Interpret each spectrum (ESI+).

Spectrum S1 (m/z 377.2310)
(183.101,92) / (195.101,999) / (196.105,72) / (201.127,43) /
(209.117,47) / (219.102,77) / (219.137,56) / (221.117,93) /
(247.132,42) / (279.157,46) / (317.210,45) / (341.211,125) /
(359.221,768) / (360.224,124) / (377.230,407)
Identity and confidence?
Tentative composition C20H34NaO5+. Eluted at 6.6 min.

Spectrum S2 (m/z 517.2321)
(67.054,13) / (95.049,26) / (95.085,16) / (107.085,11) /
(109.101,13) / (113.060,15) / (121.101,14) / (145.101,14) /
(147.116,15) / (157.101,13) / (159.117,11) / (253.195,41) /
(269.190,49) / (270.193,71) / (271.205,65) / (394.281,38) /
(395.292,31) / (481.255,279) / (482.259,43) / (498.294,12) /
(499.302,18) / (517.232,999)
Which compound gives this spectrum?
C27H39ClNaO6+; most likely C27H39ClO6 as [M+Na]+. No structure assigned. Eluted at 6.6 min.
Assigned peaks: 67.054 C5H7+; 95.049 C6H7O+; 95.085 C7H11+; 107.085 C8H11+; 109.101 C8H13+; 113.060 C6H9O2+; 121.101 C9H13+; 145.101 C11H13+; 147.116 C11H15+; 157.101 C12H13+; 159.117 C12H15+; 253.195 C19H25+; 269.190 C19H25O+; 271.205 C19H27O+; 481.255 C27H38NaO6+ (HCl lost); 517.232 C27H39ClNaO6+ precursor

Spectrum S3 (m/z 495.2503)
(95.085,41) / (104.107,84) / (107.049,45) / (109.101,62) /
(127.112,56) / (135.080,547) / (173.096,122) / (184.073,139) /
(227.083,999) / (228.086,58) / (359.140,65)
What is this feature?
Small ions: 135.080 C9H11O+, 127.112 C8H15O+, 109.101 C8H13+, 104.107 C5H14NO+. No formula scored well. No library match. Eluted at 6.6 min.

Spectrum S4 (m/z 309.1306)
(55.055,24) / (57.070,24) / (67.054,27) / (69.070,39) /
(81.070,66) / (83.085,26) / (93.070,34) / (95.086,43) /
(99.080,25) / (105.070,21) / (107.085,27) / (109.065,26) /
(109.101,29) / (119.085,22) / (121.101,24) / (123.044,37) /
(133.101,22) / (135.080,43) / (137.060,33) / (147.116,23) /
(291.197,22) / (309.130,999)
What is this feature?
Tentative composition C14H22NaO6+. This scan alone may not settle the call. Eluted at 6.6 min.
Assigned peaks: 55.055 C4H7+; 57.070 C4H9+; 67.054 C5H7+; 69.070 C5H9+; 81.070 C6H9+; 83.085 C6H11+; 93.070 C7H9+; 95.086 C7H11+; 99.080 C6H11O+; 105.070 C8H9+; 107.085 C8H11+; 109.065 C7H9O+; 109.101 C8H13+; 119.085 C9H11+; 121.101 C9H13+; 123.044 C7H7O2+; 133.101 C10H13+; 135.080 C9H11O+; 137.060 C8H9O2+; 147.116 C11H15+; 309.130 C14H22NaO6+ precursor

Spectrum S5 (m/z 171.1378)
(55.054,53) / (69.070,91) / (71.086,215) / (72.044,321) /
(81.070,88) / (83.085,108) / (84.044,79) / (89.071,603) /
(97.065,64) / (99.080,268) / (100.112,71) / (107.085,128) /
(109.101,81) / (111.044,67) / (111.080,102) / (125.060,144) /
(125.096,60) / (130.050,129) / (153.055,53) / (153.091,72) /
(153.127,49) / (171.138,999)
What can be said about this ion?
C10H19O2+; most likely C10H18O2 as [M+H]+. No structure assigned. Eluted at 6.6 min.

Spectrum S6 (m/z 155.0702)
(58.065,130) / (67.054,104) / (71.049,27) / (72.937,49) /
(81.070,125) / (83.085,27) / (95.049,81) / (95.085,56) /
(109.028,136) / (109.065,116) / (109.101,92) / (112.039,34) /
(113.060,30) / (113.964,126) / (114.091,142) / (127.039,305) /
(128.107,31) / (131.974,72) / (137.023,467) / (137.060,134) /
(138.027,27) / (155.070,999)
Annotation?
C8H11O3+; most likely C8H10O3 as [M+H]+. No structure assigned. Eluted at 6.7 min.

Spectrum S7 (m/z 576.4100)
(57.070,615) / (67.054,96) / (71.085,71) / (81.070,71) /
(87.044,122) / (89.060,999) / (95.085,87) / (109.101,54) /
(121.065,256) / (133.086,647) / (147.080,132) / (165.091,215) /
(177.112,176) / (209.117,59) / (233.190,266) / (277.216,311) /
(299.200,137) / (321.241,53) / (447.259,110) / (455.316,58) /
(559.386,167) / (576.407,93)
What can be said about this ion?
[M+NH4]+ of C30H54O9; best candidate, uncertain: Anapoe-X-114, CC(C)(C)CC(C)(C)c1ccc(OCCOCCOCCOCCOCCOCCOCCOCCO)cc1. Eluted at 6.7 min.
Chance of each structure for C30H54O9 [M+NH4]+: Anapoe-X-114, CC(C)(C)CC(C)(C)c1ccc(OCCOCCOCCOCCOCCOCCOCCOCCO)cc1: 52%; CCCCCCCCc1ccc(OCCOCCOCCOCCOCCOCCOCCOCCO)cc1: 11%; something else: 37%
Assigned peaks: 57.070 C4H9+; 67.054 C5H7+; 71.085 C5H11+; 81.070 C6H9+; 87.044 C4H7O2+; 89.060 C4H9O2+; 95.085 C7H11+; 109.101 C8H13+; 121.065 C8H9O+; 133.086 C6H13O3+; 147.080 C10H11O+; 165.091 C10H13O2+; 177.112 C8H17O4+; 209.117 C12H17O3+; 233.190 C16H25O+; 277.216 C18H29O2+; 299.200 C20H27O2+; 447.259 C22H39O9+; 576.407 C30H58NO9+ precursor

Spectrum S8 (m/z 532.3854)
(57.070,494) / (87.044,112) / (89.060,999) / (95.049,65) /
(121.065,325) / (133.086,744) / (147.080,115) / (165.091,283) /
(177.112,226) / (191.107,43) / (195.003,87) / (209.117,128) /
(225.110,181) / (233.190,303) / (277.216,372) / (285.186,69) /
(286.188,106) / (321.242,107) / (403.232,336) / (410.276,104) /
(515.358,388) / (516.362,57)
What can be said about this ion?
[M+NH4]+ of C28H50O8, probably CC(C)(C)CC(C)(C)c1ccc(OCCOCCOCCOCCOCCOCCOCCO)cc1. Likely class: Benzene and substituted derivatives. Eluted at 6.7 min.
Chance of each structure for C28H50O8 [M+NH4]+: CC(C)(C)CC(C)(C)c1ccc(OCCOCCOCCOCCOCCOCCOCCO)cc1: 74%; something else: 26%
Assigned peaks: 57.070 C4H9+ (piece *C(C)(C)C); 87.044 C4H7O2+; 95.049 C6H7O+; 121.065 C8H9O+; 147.080 C10H11O+; 165.091 C10H13O2+; 191.107 C12H15O2+; 209.117 C12H17O3+; 233.190 C16H25O+ (piece *CCOc1ccc(C(C)(C)CC(C)(C)C)cc1); 277.216 C18H29O2+ (piece *CCOCCOc1ccc(C(C)(C)CC(C)(C)C)cc1); 285.186 C19H25O2+; 403.232 C20H35O8+ (piece *c1ccc(OCCOCCOCCOCCOCCOCCOCCO)cc1); 515.358 C28H51O8+ (NH3 lost)

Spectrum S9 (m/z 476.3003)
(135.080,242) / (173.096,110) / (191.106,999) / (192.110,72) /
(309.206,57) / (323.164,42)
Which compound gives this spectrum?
[M+NH4]+ of C27H38O6, probably CCCCOCCOCC(O)COc1ccc(C(C)(C)c2ccc(OCC3CO3)cc2)cc1. Likely class: Benzene and substituted derivatives. Eluted at 6.7 min.
Chance of each structure for C27H38O6 [M+NH4]+: CCCCOCCOCC(O)COc1ccc(C(C)(C)c2ccc(OCC3CO3)cc2)cc1: 78%; something else: 22%
Assigned peaks: 135.080 C9H11O+; 173.096 C12H13O+; 191.106 C12H15O2+ (piece *C(C)(C)c1ccc(OCC2CO2)cc1); 309.206 C18H29O4+ (piece *C(C)(C)c1ccc(OCC(O)COCCOCCCC)cc1)

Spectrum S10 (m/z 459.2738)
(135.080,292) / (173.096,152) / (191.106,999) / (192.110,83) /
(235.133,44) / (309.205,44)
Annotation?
[M+H]+ of C27H38O6, probably CCCCOCCOCC(O)COc1ccc(C(C)(C)c2ccc(OCC3CO3)cc2)cc1. Likely class: Benzene and substituted derivatives. Eluted at 6.7 min.
Chance of each structure for C27H38O6 [M+H]+: CCCCOCCOCC(O)COc1ccc(C(C)(C)c2ccc(OCC3CO3)cc2)cc1: 71%; something else: 29%
Assigned peaks: 135.080 C9H11O+; 173.096 C12H13O+; 191.106 C12H15O2+ (piece *C(C)(C)c1ccc(OCC2CO2)cc1); 235.133 C14H19O3+; 309.205 C18H29O4+ (piece *C(C)(C)c1ccc(OCC(O)COCCOCCCC)cc1)

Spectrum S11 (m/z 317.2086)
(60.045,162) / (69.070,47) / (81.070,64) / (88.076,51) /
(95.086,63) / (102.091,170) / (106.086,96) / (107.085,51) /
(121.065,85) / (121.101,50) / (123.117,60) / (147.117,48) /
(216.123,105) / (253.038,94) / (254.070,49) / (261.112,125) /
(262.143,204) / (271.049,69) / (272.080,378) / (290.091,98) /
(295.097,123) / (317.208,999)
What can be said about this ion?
C18H30NaO3+; most likely C18H30O3 as [M+Na]+. No structure assigned. Eluted at 6.7 min.

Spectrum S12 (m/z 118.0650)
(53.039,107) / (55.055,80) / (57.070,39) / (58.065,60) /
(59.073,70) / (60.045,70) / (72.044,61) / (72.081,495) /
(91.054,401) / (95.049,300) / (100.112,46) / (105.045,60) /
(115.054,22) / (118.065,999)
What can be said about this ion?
Tentative composition C8H8N+. Eluted at 6.7 min.

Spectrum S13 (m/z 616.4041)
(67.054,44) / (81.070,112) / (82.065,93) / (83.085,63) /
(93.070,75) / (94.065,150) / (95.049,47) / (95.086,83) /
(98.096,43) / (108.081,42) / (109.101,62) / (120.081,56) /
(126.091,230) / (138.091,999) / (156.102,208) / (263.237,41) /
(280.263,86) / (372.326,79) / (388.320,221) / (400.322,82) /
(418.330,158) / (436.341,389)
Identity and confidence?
C32H58NO10+; most likely C32H57NO10 as [M+H]+. No structure assigned. Eluted at 6.7 min.
Assigned peaks: 67.054 C5H7+; 81.070 C6H9+; 82.065 C5H8N+; 83.085 C6H11+; 93.070 C7H9+; 94.065 C6H8N+; 95.049 C6H7O+; 95.086 C7H11+; 98.096 C6H12N+; 108.081 C7H10N+; 109.101 C8H13+; 120.081 C8H10N+; 126.091 C7H12NO+; 138.091 C8H12NO+; 156.102 C8H14NO2+; 263.237 C18H31O+; 280.263 C18H34NO+; 372.326 C25H42NO+; 388.320 C25H42NO2+; 418.330 C26H44NO3+; 436.341 C26H46NO4+

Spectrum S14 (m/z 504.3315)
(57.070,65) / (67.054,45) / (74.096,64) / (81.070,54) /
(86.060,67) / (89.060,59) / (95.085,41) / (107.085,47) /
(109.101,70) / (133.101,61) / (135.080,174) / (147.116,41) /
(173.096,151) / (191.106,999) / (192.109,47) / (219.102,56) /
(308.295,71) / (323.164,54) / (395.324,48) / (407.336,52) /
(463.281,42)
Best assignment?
Tentative composition C29H46NO6+. Eluted at 6.7 min.
Assigned peaks: 57.070 C4H9+; 67.054 C5H7+; 81.070 C6H9+; 95.085 C7H11+; 107.085 C8H11+; 109.101 C8H13+; 133.101 C10H13+; 135.080 C9H11O+; 147.116 C11H15+; 173.096 C12H13O+; 191.106 C12H15O2+; 219.102 C13H15O3+; 308.295 C20H38NO+

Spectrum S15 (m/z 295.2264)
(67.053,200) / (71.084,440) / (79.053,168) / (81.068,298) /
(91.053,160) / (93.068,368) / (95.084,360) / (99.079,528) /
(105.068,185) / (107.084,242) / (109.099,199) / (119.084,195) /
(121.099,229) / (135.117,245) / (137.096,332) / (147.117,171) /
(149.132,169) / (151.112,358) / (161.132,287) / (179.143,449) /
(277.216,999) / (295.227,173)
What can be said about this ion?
The ion is C18H31O3+. This scan alone may not settle the call. Eluted at 6.7 min.

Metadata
Organism: Alternaria
Acquired on: Q Exactive
Study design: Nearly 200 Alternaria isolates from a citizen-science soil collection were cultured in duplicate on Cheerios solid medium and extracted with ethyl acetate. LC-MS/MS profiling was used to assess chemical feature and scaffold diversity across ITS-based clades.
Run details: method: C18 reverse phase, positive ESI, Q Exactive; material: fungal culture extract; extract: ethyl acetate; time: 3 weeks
Title: Chemical and Genetic Fungal Diversity
